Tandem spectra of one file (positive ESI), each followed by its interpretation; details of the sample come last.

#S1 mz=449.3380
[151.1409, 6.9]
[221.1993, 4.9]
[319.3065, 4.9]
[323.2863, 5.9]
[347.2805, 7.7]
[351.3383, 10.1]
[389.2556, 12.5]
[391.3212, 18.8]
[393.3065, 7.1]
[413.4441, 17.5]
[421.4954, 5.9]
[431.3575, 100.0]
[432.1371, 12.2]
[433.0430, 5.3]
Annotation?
Tentative composition C26H45N2O4+. A better scan would help confirm this. Retention 43.9 min.

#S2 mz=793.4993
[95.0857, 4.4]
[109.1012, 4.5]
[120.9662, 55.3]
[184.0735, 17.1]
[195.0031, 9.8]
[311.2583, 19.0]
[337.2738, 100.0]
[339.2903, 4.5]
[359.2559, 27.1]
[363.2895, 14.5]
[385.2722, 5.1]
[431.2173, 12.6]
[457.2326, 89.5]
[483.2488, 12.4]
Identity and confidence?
Tentative composition C42H75NaO10P+. Retention 44.3 min.
Peaks: 457.2326: C21H39NaO7P+ | 431.2173: C19H37NaO7P+ | 363.2895: C23H39O3+ | 359.2559: C21H36NaO3+ | 339.2903: C21H39O3+ | 337.2738: C21H37O3+ | 311.2583: C19H35O3+ | 195.0031: C3H9NaO6P+ | 184.0735: C9H12O4+• | 109.1012: C8H13+ | 95.0857: C7H11+

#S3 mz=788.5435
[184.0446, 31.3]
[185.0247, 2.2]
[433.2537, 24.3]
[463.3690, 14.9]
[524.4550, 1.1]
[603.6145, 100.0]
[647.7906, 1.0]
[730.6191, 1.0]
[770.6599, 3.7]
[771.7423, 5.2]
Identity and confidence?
Tentative composition C42H79NO10P+. Much of the strong signal is not assigned to this ion. Retention 44.6 min.

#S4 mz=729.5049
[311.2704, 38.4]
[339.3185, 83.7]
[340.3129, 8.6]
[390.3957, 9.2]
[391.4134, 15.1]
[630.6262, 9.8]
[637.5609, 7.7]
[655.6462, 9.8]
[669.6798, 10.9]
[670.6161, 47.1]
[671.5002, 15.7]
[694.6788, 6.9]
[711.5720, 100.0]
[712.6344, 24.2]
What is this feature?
Ion formula C40H74O9P+; adduct and structure open. A better scan would help confirm this. Retention 45.3 min.

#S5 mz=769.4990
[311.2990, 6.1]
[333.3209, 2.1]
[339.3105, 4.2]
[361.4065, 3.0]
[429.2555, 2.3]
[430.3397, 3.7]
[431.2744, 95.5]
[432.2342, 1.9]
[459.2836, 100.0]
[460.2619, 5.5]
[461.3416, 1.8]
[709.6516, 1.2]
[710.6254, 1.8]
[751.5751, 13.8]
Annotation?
Tentative composition C40H75NaO10P+. Another ion of the same compound would help confirm this. Retention 44.9 min.

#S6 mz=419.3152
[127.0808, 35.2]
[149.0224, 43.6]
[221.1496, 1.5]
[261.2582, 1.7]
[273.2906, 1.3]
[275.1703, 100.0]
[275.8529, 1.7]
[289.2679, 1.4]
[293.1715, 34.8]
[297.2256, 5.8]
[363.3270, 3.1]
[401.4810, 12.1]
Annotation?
Tentative composition C26H43O4+. Much of the strong signal is not assigned to this ion. Retention 45.3 min.

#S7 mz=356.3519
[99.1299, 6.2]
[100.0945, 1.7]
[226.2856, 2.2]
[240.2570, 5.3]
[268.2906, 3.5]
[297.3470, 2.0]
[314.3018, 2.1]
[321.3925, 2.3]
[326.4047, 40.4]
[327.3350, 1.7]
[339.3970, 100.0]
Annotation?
Tentative composition C22H46NO2+. Retention 45.4 min.

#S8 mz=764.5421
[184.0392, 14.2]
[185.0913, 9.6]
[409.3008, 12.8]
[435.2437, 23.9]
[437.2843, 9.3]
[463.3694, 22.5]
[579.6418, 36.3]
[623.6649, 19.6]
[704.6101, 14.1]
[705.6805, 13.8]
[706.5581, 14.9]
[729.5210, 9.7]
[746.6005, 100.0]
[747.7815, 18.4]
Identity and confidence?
Tentative composition C40H79NO10P+. A better scan would help confirm this. Much of the strong signal is not assigned to this ion. Retention 44.9 min.

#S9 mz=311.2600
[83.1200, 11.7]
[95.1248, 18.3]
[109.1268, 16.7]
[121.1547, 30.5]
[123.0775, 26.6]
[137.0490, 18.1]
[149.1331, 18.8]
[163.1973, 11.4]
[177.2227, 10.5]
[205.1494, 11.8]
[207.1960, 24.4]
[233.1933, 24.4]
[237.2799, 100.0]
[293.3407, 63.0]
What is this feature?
Low-mass fragments fit 149.1331 C11H17+. Formula: undetermined. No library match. Retention 45.1 min.

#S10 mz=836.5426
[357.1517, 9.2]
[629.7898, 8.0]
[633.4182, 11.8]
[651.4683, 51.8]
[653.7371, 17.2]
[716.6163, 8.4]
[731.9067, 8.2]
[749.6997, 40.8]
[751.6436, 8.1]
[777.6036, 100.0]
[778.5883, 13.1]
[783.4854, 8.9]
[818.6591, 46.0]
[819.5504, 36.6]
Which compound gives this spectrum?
Tentative composition C46H79NO10P+. A better scan would help confirm this. Much of the strong signal is not assigned to this ion. Retention 44.8 min.

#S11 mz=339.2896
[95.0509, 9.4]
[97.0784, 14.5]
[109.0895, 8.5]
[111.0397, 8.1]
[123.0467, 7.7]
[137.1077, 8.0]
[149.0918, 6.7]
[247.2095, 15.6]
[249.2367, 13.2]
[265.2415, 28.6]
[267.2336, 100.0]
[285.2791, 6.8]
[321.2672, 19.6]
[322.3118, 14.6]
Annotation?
Ion formula C21H39O3+; adduct and structure open. A better scan would help confirm this. Retention 44.2 min.

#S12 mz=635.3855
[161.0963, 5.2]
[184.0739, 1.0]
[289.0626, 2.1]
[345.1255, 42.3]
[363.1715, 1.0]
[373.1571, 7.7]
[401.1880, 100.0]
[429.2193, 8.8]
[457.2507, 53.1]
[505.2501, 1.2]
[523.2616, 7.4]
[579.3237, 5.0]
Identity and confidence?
Ranked ion formulas (unconfirmed): C39H56O5P+ (score 0.46, explains 100%). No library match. Retention 45.0 min.

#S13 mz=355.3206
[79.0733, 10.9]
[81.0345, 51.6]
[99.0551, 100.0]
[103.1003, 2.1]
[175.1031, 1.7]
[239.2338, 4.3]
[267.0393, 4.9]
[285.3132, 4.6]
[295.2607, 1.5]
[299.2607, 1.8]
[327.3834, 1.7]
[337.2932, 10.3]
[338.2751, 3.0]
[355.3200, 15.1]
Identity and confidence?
Ion formula C22H43O3+; adduct and structure open. A better scan would help confirm this. Retention 44.4 min.

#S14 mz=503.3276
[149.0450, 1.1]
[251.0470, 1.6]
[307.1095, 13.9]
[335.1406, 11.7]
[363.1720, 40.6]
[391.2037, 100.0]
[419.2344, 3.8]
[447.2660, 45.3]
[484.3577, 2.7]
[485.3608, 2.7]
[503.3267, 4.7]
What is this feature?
Tentatively bis(2,4-ditert-butylphenyl) ethyl phosphate, CCOP(=O)(Oc1ccc(C(C)(C)C)cc1C(C)(C)C)Oc1ccc(C(C)(C)C)cc1C(C)(C)C (C30H47O4P, [M+H]+). Retention 45.3 min.
Peaks: 503.3267: C30H48O4P+ precursor | 447.2660: C26H40O4P+ (loss of C4H8) | 391.2037: C22H32O4P+ (loss of C8H16) | 363.1720: C20H28O4P+ (loss of C10H20) | 335.1406: C18H24O4P+ (loss of C12H24) | 307.1095: C16H20O4P+ (loss of C14H28)
Ranked candidates for C30H47O4P [M+H]+: bis(2,4-ditert-butylphenyl) ethyl phosphate, CCOP(=O)(Oc1ccc(C(C)(C)C)cc1C(C)(C)C)Oc1ccc(C(C)(C)C)cc1C(C)(C)C, p=0.65 | none of these, p=0.35

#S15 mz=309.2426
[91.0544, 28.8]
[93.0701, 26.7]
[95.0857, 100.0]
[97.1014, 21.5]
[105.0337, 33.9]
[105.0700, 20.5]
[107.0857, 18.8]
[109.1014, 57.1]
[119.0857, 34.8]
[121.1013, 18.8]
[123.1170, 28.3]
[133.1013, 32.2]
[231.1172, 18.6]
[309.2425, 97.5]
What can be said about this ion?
A weak lead: MG 16:2, C19H34O4, [M+H-H2O]+. Retention 43.8 min.
Peaks: 309.2425: C19H33O3+ precursor | 133.1013: C10H13+ (loss of C9H20O3) | 123.1170: C9H15+ (loss of C10H18O3) | 121.1013: C9H13+ (loss of C10H20O3) | 119.0857: C9H11+ (loss of C10H22O3) | 109.1014: C8H13+ | 107.0857: C8H11+ | 105.0700: C8H9+ | 105.0337: C7H5O+ | 97.1014: C7H13+ | 95.0857: C7H11+ | 93.0701: C7H9+ | 91.0544: C7H7+

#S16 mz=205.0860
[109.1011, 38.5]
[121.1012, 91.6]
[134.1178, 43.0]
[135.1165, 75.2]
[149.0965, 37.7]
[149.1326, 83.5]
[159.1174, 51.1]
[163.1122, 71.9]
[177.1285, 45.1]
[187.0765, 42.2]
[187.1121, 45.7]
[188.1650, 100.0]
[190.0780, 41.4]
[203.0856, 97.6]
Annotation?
Tentative composition C12H13O3+. This spectrum alone may not be enough to confirm it. Retention 44.7 min.

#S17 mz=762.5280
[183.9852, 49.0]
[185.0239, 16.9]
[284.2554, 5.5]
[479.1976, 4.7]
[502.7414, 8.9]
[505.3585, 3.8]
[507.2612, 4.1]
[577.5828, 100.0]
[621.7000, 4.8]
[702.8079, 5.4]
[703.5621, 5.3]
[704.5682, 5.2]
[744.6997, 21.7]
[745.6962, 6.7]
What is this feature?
Tentative composition C40H77NO10P+. Retention 43.8 min.

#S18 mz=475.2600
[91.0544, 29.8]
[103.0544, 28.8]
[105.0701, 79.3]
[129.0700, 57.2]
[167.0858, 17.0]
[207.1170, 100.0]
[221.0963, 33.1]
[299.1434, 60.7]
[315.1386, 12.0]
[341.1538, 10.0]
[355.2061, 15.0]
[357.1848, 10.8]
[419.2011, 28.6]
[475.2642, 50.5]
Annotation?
Low-mass fragments fit 129.0700 C10H9+, 105.0701 C8H9+, 103.0544 C8H7+, 91.0544 C7H7+. Often a marker: 91.0544 (benzyl or tropylium); isomers are possible. Ranked ion formulas (unconfirmed): C29H35N2O4+ (score 0.12, explains 92%). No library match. Retention 43.7 min.

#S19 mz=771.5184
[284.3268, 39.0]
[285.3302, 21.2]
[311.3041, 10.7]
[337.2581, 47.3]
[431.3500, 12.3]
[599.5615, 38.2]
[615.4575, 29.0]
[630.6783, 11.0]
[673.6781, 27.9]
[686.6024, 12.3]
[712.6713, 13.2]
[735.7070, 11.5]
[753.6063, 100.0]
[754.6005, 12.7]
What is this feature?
Tentative composition C42H76O10P+. A better scan would help confirm this. Much of the strong signal is not assigned to this ion. Retention 44.0 min.

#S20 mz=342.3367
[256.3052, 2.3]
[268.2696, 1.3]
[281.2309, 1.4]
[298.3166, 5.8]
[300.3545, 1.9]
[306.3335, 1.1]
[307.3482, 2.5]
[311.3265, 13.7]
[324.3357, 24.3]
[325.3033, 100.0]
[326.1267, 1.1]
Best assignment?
Tentative composition C21H44NO2+. Much of the strong signal is not assigned to this ion. Retention 43.7 min.

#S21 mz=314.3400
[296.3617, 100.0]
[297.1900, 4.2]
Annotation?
Tentative composition C20H44NO+. A better scan would help confirm this. Retention 44.7 min.

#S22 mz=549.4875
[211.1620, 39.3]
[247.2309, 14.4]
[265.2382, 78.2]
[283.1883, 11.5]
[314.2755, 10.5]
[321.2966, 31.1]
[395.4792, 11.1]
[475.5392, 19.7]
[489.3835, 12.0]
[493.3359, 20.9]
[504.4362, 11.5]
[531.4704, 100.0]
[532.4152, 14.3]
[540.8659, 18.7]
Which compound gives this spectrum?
Ion formula C35H65O4+; adduct and structure open. A better scan would help confirm this. Retention 45.6 min.

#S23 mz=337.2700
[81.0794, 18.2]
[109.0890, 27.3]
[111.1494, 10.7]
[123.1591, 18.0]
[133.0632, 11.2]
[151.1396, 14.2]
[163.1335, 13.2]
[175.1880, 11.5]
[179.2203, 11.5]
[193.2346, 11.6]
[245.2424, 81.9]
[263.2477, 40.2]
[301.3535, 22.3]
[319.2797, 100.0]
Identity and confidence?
Low-mass fragments fit 163.1335 C8H19O3+. Formula: undetermined. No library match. Retention 43.5 min.

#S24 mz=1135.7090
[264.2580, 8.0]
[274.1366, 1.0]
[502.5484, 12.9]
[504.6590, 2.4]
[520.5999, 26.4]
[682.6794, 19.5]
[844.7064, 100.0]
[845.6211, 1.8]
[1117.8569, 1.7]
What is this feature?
Ion C57H103N2O20+, likely [M+H-H2O]+ of C57H104N2O21; structure open. A better scan would help confirm this. Retention 44.4 min.
Ranked candidates for C57H104N2O21 [M+H-H2O]+: GM3 d18:1/16:0, CCCCCCCCCCCCCC=CC(O)C(COC1OC(CO)C(OC2OC(CO)C(O)C(OC3(C(=O)O)CC(O)C(NC(C)=O)C(C(O)C(O)CO)O3)C2O)C(O)C1O)NC(=O)CCCCCCCCCCCCCCC, p=0.21 | none of these, p=0.79

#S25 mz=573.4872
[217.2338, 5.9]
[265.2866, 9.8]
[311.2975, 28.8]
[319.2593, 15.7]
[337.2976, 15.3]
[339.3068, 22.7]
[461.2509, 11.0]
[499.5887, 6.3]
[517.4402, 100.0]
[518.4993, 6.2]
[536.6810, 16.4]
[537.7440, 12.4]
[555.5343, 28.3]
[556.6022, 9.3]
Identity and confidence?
Tentative composition C37H65O4+. Retention 45.3 min.

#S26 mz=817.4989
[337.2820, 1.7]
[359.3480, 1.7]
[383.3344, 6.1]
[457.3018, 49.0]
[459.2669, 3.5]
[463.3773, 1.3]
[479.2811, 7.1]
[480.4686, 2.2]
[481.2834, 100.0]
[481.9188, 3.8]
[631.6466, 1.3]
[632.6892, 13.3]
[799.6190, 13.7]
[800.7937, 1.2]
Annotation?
Tentative composition C44H75NaO10P+. Retention 44.7 min.
Peaks: 481.2834: C28H43NaO3P+

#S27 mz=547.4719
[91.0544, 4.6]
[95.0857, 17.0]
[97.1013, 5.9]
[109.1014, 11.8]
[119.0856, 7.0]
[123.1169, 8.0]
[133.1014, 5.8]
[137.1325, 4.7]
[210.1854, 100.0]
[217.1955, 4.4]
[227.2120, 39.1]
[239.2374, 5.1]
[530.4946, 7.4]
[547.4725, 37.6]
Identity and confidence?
Ion formula C35H63O4+; adduct and structure open. A better scan would help confirm this. Much of the strong signal is not assigned to this ion. Retention 45.0 min.

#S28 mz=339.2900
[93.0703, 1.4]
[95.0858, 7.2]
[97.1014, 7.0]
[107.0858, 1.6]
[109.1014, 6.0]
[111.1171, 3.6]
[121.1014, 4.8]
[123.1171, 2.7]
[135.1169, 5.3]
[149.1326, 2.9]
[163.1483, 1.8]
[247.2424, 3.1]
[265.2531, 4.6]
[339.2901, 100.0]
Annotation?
Ion C21H39O3+, likely [M+H-H2O]+ of C21H40O4; structure open. Retention 45.2 min.
Peaks: 339.2901: C21H39O3+ precursor | 265.2531: C18H33O+ (loss of C3H6O2) | 247.2424: C18H31+ (loss of C3H8O3) | 163.1483: C12H19+ (loss of C9H20O3) | 149.1326: C11H17+ (loss of C10H22O3) | 135.1169: C10H15+ | 123.1171: C9H15+ | 121.1014: C9H13+ | 111.1171: C8H15+ | 109.1014: C8H13+ | 107.0858: C8H11+ | 97.1014: C7H13+ | 95.0858: C7H11+ | 93.0703: C7H9+

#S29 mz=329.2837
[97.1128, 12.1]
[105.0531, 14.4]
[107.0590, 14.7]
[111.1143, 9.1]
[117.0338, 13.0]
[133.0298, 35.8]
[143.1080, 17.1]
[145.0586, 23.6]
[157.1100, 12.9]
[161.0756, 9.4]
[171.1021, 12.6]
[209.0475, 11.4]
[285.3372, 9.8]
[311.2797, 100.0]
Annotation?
Ion formula C23H37O+; adduct and structure open. A better scan would help confirm this. Much of the strong signal is not assigned to this ion. Retention 45.6 min.

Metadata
Source: Homo sapiens
Mass spectrometer: LTQ Orbitrap Velos
Method: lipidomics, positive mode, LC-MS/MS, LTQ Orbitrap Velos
Extract: MPLEx chloroform/methanol, lipid phase
Material: primary human airway epithelial cells
Time: 36 h
Treatment: mock infection
Study: Primary human airway epithelial cells lipidome response to an icMERS coronavirus
MassIVE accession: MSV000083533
